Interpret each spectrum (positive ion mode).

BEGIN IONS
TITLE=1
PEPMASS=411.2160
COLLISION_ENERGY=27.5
67.055 244 C5H7+
79.055 237 C6H7+
81.070 999 C6H9+
91.055 328 C7H7+
93.070 203 C7H9+
95.049 93 C6H7O+
95.086 107 C7H11+
105.070 409 C8H9+
107.086 143 C8H11+
117.070 183 C9H9+
119.086 168 C9H11+
129.070 182 C10H9+
131.085 233 C10H11+
133.101 105 C10H13+
142.077 176 C11H10+•
143.085 278 C11H11+
145.101 217 C11H13+
155.085 211 C12H11+
157.101 517 C12H13+
159.116 133 C12H15+
169.101 125 C13H13+
171.117 103 C13H15+
183.116 114 C14H15+
199.148 91 C15H19+
203.070 106 C12H11O3+
333.185 176 C23H25O2+
351.195 566 C23H27O3+
411.215 107 precursor
END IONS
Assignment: Tentative composition C25H31O5+. Likely class: Steroids and steroid derivatives.

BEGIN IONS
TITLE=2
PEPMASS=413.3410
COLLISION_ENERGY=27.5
69.070 29 C5H9+
79.055 28 C6H7+
81.070 73 C6H9+
91.055 39 C7H7+
93.070 71 C7H9+
95.086 89 C7H11+
105.070 67 C8H9+
107.086 117 C8H11+
109.065 24 C7H9O+
109.101 58 C8H13+
119.086 79 C9H11+
121.101 75 C9H13+
123.117 26 C9H15+
131.085 48 C10H11+
133.101 57 C10H13+
135.080 39 C9H11O+
135.117 67 C10H15+
145.101 65 C11H13+
147.117 85 C11H15+
149.133 26 C11H17+
159.116 33 C12H15+
161.132 29 C12H17+
173.132 37 C13H17+
175.148 30 C13H19+
187.148 80 C14H19+
189.164 46 C14H21+
205.159 71 C14H21O+
413.341 999 precursor
END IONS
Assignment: Tentative composition C28H45O2+.

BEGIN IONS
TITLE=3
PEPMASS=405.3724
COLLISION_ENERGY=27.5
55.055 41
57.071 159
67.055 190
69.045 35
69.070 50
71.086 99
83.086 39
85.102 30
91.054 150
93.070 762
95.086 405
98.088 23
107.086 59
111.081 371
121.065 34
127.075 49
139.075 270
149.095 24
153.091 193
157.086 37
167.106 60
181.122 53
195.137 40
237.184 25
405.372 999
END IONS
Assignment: Ranked ion formulas (unconfirmed): C27H49O2+, score 0.84. Assuming C27H49O2+: assigned ions: 195.137 C12H19O2+, 181.122 C11H17O2+, 167.106 C10H15O2+, 153.091 C9H13O2+, 139.075 C8H11O2+, 127.075 C7H11O2+, 121.065 C8H9O+, 111.081 C7H11O+, 107.086 C8H11+, 95.086 C7H11+, 93.070 C7H9+, 91.054 C7H7+, 83.086 C6H11+, 71.086 C5H11+, 69.070 C5H9+, 67.055 C5H7+, 57.071 C4H9+, 55.055 C4H7+.

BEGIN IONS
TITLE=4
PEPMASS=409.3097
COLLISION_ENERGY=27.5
55.055 81 C4H7+
67.055 58 C5H7+
69.071 135 C5H9+
81.070 160 C6H9+
93.070 168 C7H9+
95.086 183 C7H11+
105.070 101 C8H9+
107.086 242 C8H11+
109.101 122 C8H13+
119.086 153 C9H11+
121.101 127 C9H13+
131.085 89 C10H11+
133.101 98 C10H13+
135.116 95 C10H15+
145.101 90 C11H13+
149.096 58 C10H13O+
149.132 126 C11H17+
157.101 73 C12H13+
159.080 333 C11H11O+
159.117 72 C12H15+
161.096 83 C11H13O+
163.148 86 C12H19+
171.080 71 C12H11O+
171.117 66 C13H15+
173.096 82 C12H13O+
185.096 198 C13H13O+
199.112 120 C14H15O+
255.174 999 C18H23O+
END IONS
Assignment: Tentative composition C28H41O2+.

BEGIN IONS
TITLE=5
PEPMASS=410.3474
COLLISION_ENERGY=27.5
55.055 56 C4H7+
57.071 574 C4H9+
69.071 56 C5H9+
71.086 354 C5H11+
73.065 60 C4H9O+
81.070 20
83.086 36
85.102 241 C6H13+
89.060 999
95.086 35
97.102 45 C7H13+
107.071 36
107.086 40 C8H11+
133.086 312
149.023 128
177.112 60
239.148 190
243.231 44
393.320 499
END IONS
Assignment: Tentatively 2-[2-[2-[2-(2-undecoxyethoxy)ethoxy]ethoxy]ethoxy]ethanol, CCCCCCCCCCCOCCOCCOCCOCCOCCO or a related isomer (C21H44O6, [M+NH4]+). Likely class: Organooxygen compounds.
Candidates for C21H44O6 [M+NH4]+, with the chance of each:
2-[2-[2-[2-(2-undecoxyethoxy)ethoxy]ethoxy]ethoxy]ethanol, CCCCCCCCCCCOCCOCCOCCOCCOCCO: 56%
CC(C)CCCCCCCCOCCOCCOCCOCCOCCO: 6%
CCCCCCCC(C)CCOCCOCCOCCOCCOCCO: 5%
CCC(C)CCCCCCCOCCOCCOCCOCCOCCO: 5%
none of these: 28%

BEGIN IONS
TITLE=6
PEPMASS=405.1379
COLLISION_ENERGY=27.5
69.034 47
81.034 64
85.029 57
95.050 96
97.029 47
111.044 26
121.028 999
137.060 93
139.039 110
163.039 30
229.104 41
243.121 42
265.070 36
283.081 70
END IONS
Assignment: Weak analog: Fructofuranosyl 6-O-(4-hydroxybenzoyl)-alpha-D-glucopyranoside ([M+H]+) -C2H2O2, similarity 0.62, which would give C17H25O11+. Small ions: 139.039 C7H7O3+, 95.050 C6H7O+, 85.029 C4H5O2+, 81.034 C5H5O+.

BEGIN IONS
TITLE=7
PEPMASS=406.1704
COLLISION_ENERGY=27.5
55.055 32
57.034 404 C3H5O+
59.050 106 C3H7O+
69.034 999 C4H5O+
73.029 34
75.044 50 C3H7O2+
81.034 78 C5H5O+
85.029 726 C4H5O2+
87.044 628 C4H7O2+
95.049 30
95.086 36
97.029 626 C5H5O2+
105.070 38
115.039 625 C5H7O3+
119.086 21
121.101 41 C9H13+
127.039 50 C6H7O3+
133.049 619 C5H9O4+
135.080 50 C9H11O+
145.049 70 C6H9O4+
147.117 39
149.096 21
150.076 111 C5H12NO4+
163.060 20
207.138 50 C13H19O2+
209.153 41 C13H21O2+
225.148 36
259.081 41 C11H15O7+
END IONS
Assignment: Tentatively OCC1(O)COC(OCC2OC(Oc3ccccc3)C(O)C(O)C2O)C1O or a related isomer (C17H24O10, [M+NH4]+).
Candidates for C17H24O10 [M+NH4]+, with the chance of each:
OCC1(O)COC(OCC2OC(Oc3ccccc3)C(O)C(O)C2O)C1O: 15%
OCC1OC(Oc2ccccc2)C(OC2OCC(O)(CO)C2O)C(O)C1O (in silico): 4%
none of these: 81%

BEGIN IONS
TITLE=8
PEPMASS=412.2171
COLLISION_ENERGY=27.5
57.034 238 C3H5O+
59.050 46 C3H7O+
61.029 49 C2H5O2+
69.034 698 C4H5O+
73.029 37
75.045 30
81.034 47 C5H5O+
83.086 29
85.029 999 C4H5O2+
87.044 420 C4H7O2+
91.039 27
97.029 594 C5H5O2+
99.044 47 C5H7O2+
109.029 57 C6H5O2+
115.039 470 C5H7O3+
127.039 161 C6H7O3+
133.049 468 C5H9O4+
145.049 246 C6H9O4+
150.076 47 C5H12NO4+
163.060 108 C6H11O5+
259.081 37
263.149 63 C12H23O6+
295.102 41 C11H19O9+
END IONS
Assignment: Tentatively CC(C)=CCCOC1OC(COC2OCC(O)(CO)C2O)C(O)C(O)C1O or a related isomer (C17H30O10, [M+NH4]+). Likely class: Fatty Acyls.

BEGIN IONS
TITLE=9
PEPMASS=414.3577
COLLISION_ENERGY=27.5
55.055 999 C4H7+
57.071 73 C4H9+
67.055 370 C5H7+
69.070 143 C5H9+
71.050 32
79.055 115 C6H7+
81.070 561 C6H9+
83.086 530 C6H11+
85.065 29
91.055 76 C7H7+
93.070 190 C7H9+
95.086 386 C7H11+
97.065 68 C6H9O+
105.070 85 C8H9+
107.086 132 C8H11+
109.101 210 C8H13+
119.086 73 C9H11+
121.065 34
121.101 125 C9H13+
123.117 106 C9H15+
133.101 67 C10H13+
135.117 38
147.117 41 C11H15+
161.132 34
173.118 65 C9H17O3+
261.221 33
279.231 248
297.241 41
END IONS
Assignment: Likely formula C24H44O4 ([M+NH4]+, ion C24H48NO4+).

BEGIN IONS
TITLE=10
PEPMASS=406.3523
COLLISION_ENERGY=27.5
57.071 94 C4H9+
58.066 29 C3H8N+
70.066 320 C4H8N+
71.086 35 C5H11+
72.081 40 C4H10N+
84.081 48 C5H10N+
86.097 68 C5H12N+
88.076 42 C4H10NO+
89.060 30
114.091 40 C6H12NO+
132.102 118 C6H14NO2+
146.117 130 C7H16NO2+
176.128 22
190.143 17
212.237 38 C14H30N+
238.253 38
256.264 23
300.289 598 C18H38NO2+
344.315 243 C20H42NO3+
406.352 999 precursor
END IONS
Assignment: Tentatively CCCCCCCCCCCCN(CCOCCO)CCOCCOCCO or a related isomer (C22H47NO5, [M+H]+). Likely class: Organonitrogen compounds.
Candidates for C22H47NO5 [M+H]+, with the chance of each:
CCCCCCCCCCCCN(CCOCCO)CCOCCOCCO: 70%
CCCCCCCCCCCCN(CCO)CCOCCOCCOCCO: 3%
none of these: 27%

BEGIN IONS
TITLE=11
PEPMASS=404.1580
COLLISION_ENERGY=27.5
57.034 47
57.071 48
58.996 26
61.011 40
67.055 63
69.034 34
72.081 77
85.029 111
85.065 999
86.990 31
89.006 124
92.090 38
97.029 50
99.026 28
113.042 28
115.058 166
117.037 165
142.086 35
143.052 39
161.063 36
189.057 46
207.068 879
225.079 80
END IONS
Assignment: Ranked ion formulas (unconfirmed): C14H30NO10S+, score 0.12. Small ions: 85.065 C5H9O+, 85.029 C4H5O2+.

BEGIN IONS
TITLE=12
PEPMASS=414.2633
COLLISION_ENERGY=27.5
67.055 93 C5H7+
79.055 71 C6H7+
81.070 149 C6H9+
83.086 69 C6H11+
91.055 81 C7H7+
93.070 103 C7H9+
95.086 205 C7H11+
105.070 137 C8H9+
107.086 105 C8H11+
109.101 86 C8H13+
119.086 112 C9H11+
121.101 116 C9H13+
131.085 82 C10H11+
133.101 62 C10H13+
135.117 71 C10H15+
143.085 48 C11H11+
145.101 49 C11H13+
147.117 43 C11H15+
159.117 52 C12H15+
161.132 100 C12H17+
175.075 78 C11H11O2+
175.148 43 C13H19+
177.163 91 C13H21+
179.070 252 C10H11O3+
189.091 55 C12H13O2+
337.216 123 C23H29O2+
355.226 66 C23H31O3+
373.237 999 C23H33O4+
END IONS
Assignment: Tentative composition C25H36NO4+.

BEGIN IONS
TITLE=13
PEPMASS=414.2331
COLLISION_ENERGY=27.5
55.019 56 C3H3O+
55.055 28
57.034 256 C3H5O+
59.050 59 C3H7O+
61.029 91 C2H5O2+
69.034 813 C4H5O+
73.029 300 C3H5O2+
75.045 28
81.034 79 C5H5O+
85.029 999 C4H5O2+
85.102 74 C6H13+
87.045 403 C4H7O2+
97.029 710 C5H5O2+
99.044 49 C5H7O2+
105.070 100 C8H9+
109.029 84 C6H5O2+
111.044 25
115.039 571 C5H7O3+
122.096 29
127.039 246 C6H7O3+
133.049 536 C5H9O4+
145.049 217 C6H9O4+
163.060 71 C6H11O5+
223.060 26
241.071 48
259.080 124
277.090 27
295.102 190
END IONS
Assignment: Tentatively hexyl 6-O-pentopyranosylhexopyranoside, CCCCCCOC1OC(COC2OCC(O)C(O)C2O)C(O)C(O)C1O or a related isomer (C17H32O10, [M+NH4]+).
Candidates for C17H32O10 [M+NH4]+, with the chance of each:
hexyl 6-O-pentopyranosylhexopyranoside, CCCCCCOC1OC(COC2OCC(O)C(O)C2O)C(O)C(O)C1O: 60%
1-Hexanol arabinosylglucoside, CCCCCCOC1OC(COC2OC(CO)C(O)C2O)C(O)C(O)C1O: 3%
none of these: 37%

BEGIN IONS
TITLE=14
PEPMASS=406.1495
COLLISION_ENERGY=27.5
67.055 23
85.029 23
153.070 25
155.085 32
170.096 28
176.070 22
181.064 20
183.066 21
198.091 58 C13H12NO+
214.050 20
216.101 33
226.086 28
244.096 999 C14H14NO3+
END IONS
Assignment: Likely formula C20H23NO8 ([M+H]+, ion C20H24NO8+).

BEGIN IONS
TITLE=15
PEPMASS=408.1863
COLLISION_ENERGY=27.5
85.029 39
149.060 23
167.070 999 C9H11O3+
181.085 25
193.086 23
211.096 77 C11H15O4+
229.107 68 C11H17O5+
END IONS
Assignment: Tentatively COc1cc(CC(O)CO)cc(OC)c1OC1OC(CO)C(O)C(O)C1O or a related isomer (C17H26O10, [M+NH4]+).
Candidates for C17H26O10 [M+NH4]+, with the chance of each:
COc1cc(CC(O)CO)cc(OC)c1OC1OC(CO)C(O)C(O)C1O: 52%
Todatriol glucoside, COc1cc(CC(O)COC2OC(CO)C(O)C(O)C2O)cc(O)c1OC: 10%
COc1cc(CC(O)COC2OC(CO)C(O)C(O)C2O)cc(OC)c1O: 6%
none of these: 32%

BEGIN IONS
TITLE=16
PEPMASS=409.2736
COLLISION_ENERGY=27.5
55.055 193 C4H7+
67.055 363 C5H7+
69.070 227 C5H9+
79.055 314 C6H7+
81.070 655 C6H9+
91.055 455 C7H7+
93.070 736 C7H9+
95.050 356 C6H7O+
95.086 700 C7H11+
105.070 999 C8H9+
107.086 562 C8H11+
109.065 219 C7H9O+
109.102 302 C8H13+
119.086 737 C9H11+
121.101 259 C9H13+
131.085 326 C10H11+
133.101 408 C10H13+
143.086 287 C11H11+
145.101 497 C11H13+
147.116 295 C11H15+
149.132 179 C11H17+
157.101 294 C12H13+
159.117 316 C12H15+
161.133 181 C12H17+
175.111 184 C12H15O+
187.148 163 C14H19+
221.153 239 C14H21O2+
391.336 168
END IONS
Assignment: Likely formula C27H36O3 ([M+H]+, ion C27H37O3+).
Candidates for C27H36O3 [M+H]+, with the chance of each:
Apo-10'-violaxanthal, CC(C=CC=O)=CC=CC=C(C)C=CC=C(C)C=CC12OC1(C)CC(O)CC2(C)C: 22%
CC(C=CC=O)=CC=CC=C(C)C=CC=C(C)C1C=C2C(C)(C)CC(O)CC2(C)O1 (in silico): 5%
CC(=O)CCCC(C)(C)C(=O)C=CC(C)=CC=CC(C)=CC=CC=C(C)C=CC=O: 3%
none of these: 70%

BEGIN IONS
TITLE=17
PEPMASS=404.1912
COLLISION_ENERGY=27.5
91.055 22
107.049 23
115.054 21
121.065 24
133.065 77 C9H9O+
145.064 21
146.073 20
147.080 40 C10H11O+
149.060 27
151.075 49 C9H11O2+
161.059 372 C10H9O2+
163.075 36
175.075 64 C11H11O2+
176.083 999 C11H12O2+•
177.055 56 C10H9O3+
177.090 64 C11H13O2+
192.078 56
207.101 679 C12H15O3+
END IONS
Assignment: Tentatively Juniperoside, COc1cc(C=CCOC2OC(CO)C(O)C(O)C2O)cc(OC)c1OC or a related isomer (C18H26O9, [M+NH4]+). Likely class: Fatty Acyls.
Candidates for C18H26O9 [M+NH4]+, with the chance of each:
Juniperoside, COc1cc(C=CCOC2OC(CO)C(O)C(O)C2O)cc(OC)c1OC: 15%
none of these: 85%

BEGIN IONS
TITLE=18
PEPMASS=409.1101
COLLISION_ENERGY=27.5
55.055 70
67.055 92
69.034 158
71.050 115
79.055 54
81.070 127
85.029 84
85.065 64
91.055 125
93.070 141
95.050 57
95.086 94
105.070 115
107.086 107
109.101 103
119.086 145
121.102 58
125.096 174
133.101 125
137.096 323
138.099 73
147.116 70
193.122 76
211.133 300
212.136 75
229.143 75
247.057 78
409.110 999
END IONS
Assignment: Ranked ion formulas (unconfirmed): C17H22NaO10+, score 0.50; C23H21O5S+, score 0.37; C14H26KO11+, score 0.10. Losses from the precursor: C6H10O5 to 247.057. Small ions: 147.116 C11H15+, 137.096 C9H13O+, 133.101 C10H13+, 125.096 C8H13O+, 121.102 C9H13+, 119.086 C9H11+, 109.101 C8H13+, 107.086 C8H11+, 105.070 C8H9+, 95.086 C7H11+, 95.050 C6H7O+, 93.070 C7H9+, 91.055 C7H7+, 85.065 C5H9O+, 85.029 C4H5O2+, 81.070 C6H9+, 79.055 C6H7+, 71.050 C4H7O+.

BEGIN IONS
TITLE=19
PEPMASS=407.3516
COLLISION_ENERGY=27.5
55.079 22
57.071 42 C4H9+
65.039 34
67.055 290 C5H7+
69.071 48 C5H9+
71.050 27
75.927 24
81.071 46 C6H9+
83.086 53 C6H11+
95.049 170 C6H7O+
95.086 25
99.044 96 C5H7O2+
113.060 41 C6H9O2+
123.044 185 C7H7O2+
125.060 99 C7H9O2+
141.054 999 C7H9O3+
247.825 27
371.264 30
389.341 50 C26H45O2+
407.352 570 precursor
END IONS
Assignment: Likely formula C26H46O3 ([M+H]+, ion C26H47O3+).
Candidates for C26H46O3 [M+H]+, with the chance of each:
2-heptadecyl-4-hydroxy-2,3,4,6,7,8-hexahydrochromen-5-one, CCCCCCCCCCCCCCCCCC1CC(O)C2=C(CCCC2=O)O1: 11%
CC(C)CCCC(C)CCCC(C)CCCC1(C)CCC2=C(CCC(O)C2=O)O1 (in silico): 7%
3-henicos-1-enyloxane-2,6-dione, CCCCCCCCCCCCCCCCCCCC=CC1CCC(=O)OC1=O: 3%
none of these: 79%

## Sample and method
Source given for the study: Crataegus pinnatifida
Acquired on: Q Exactive
Title: Reference metabolome of Crataegus pinnatifida, several tissues, redundant spectra removed
